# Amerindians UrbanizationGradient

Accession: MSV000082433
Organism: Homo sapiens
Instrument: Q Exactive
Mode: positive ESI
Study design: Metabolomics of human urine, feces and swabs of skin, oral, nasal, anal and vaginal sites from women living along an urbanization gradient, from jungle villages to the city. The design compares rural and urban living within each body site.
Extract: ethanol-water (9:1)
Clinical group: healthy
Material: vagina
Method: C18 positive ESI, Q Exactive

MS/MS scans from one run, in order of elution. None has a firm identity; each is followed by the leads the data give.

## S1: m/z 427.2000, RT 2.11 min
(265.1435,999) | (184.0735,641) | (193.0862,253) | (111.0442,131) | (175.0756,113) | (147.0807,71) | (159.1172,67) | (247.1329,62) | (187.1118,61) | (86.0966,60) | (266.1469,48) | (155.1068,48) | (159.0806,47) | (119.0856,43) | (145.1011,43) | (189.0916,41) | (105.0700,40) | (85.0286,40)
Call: Likely calcium adduct ion: CaC18H33N3O6+.

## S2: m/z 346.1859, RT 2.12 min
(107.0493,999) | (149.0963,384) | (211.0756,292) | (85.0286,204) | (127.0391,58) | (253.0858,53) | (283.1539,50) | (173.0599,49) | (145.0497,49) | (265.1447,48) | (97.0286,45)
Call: Tentatively Rhododendrin, CC(CCc1ccc(O)cc1)OC1OC(CO)C(O)C(O)C1O or a related isomer (C16H24O7, [M+NH4]+). Likely class: Fatty Acyls.
Annotated peaks: m/z 85.0286 C4H5O2+; m/z 97.0286 C5H5O2+; m/z 107.0493 C7H7O+; m/z 127.0391 C6H7O3+; m/z 145.0497 C6H9O4+; m/z 149.0963 C10H13O+; m/z 173.0599 C11H9O2+; m/z 265.1447 C15H21O4+ (CH7NO3 lost); m/z 283.1539 C15H23O5+ (CH5NO2 lost)
Possible structures for C16H24O7 [M+NH4]+ (probability): Rhododendrin, CC(CCc1ccc(O)cc1)OC1OC(CO)C(O)C(O)C1O 0.67; CC(O)CCc1ccc(OC2OC(CO)C(O)C(O)C2O)cc1 0.06; something else 0.27

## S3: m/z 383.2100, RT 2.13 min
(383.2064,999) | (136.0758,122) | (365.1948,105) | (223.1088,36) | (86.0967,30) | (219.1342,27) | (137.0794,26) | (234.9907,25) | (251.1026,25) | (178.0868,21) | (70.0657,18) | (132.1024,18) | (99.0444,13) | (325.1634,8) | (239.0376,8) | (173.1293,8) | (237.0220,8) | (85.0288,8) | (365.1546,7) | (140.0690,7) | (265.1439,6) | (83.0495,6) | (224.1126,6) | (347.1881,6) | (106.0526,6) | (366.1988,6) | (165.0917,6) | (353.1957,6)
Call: Low-mass fragments fit 86.0967 C5H12N+, 85.0288 C4H5O2+, 70.0657 C4H8N+.
